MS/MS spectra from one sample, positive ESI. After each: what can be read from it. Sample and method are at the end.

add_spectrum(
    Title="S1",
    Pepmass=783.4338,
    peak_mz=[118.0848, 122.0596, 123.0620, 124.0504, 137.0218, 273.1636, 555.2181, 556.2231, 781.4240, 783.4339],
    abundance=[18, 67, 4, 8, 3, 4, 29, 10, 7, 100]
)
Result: Small ions: 124.0504 C5H6N3O+, 122.0596 C7H8NO+. Retention 518 s.

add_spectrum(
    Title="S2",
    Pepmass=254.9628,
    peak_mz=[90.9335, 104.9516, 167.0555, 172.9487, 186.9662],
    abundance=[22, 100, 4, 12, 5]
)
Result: Likely inorganic or metal-containing ion. Estimated probability 0.80. Retention 530 s.

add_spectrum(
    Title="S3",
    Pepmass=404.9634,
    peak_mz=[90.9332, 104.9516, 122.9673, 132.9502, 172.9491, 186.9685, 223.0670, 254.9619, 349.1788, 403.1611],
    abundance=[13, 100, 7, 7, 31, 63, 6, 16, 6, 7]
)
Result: Likely inorganic or metal-containing ion. Estimated probability 0.80. Retention 534 s.

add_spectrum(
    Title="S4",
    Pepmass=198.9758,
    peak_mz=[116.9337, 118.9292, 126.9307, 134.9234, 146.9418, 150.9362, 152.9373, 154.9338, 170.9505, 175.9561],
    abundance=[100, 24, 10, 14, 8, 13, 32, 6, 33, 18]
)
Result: Likely inorganic or metal-containing ion. Estimated probability 0.80. Retention 538 s.

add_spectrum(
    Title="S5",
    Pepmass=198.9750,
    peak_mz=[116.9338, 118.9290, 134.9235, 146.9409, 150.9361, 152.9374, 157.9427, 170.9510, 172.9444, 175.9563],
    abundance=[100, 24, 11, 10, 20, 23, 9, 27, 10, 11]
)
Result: Likely inorganic or metal-containing ion. Estimated probability 0.80. Retention 542 s.

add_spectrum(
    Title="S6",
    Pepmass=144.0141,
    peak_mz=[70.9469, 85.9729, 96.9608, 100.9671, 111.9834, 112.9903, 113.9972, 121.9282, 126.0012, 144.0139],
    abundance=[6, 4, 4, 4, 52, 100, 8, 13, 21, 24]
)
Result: Likely inorganic or metal-containing ion. This scan alone may not settle the call. Estimated probability 0.77. Retention 543 s.

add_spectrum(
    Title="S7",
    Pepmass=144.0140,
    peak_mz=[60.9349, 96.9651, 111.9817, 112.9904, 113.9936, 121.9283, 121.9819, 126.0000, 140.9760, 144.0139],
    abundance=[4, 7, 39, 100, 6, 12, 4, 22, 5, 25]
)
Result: Likely inorganic or metal-containing ion. This scan alone may not settle the call. Estimated probability 0.78. Retention 545 s.

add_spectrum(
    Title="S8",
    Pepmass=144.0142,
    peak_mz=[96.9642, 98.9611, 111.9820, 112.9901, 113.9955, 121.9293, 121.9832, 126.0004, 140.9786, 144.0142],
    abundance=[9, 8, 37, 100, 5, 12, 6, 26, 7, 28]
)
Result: Likely inorganic or metal-containing ion. Estimated probability 0.80. Retention 547 s.

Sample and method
Species: Pseudo-nitzschia multistriata
MS platform: impact HD
Run details: extract: methanol; C18 solid phase extraction; material: culture supernatant (exometabolome)
Dataset: Pseudo-nitzschia multistriata
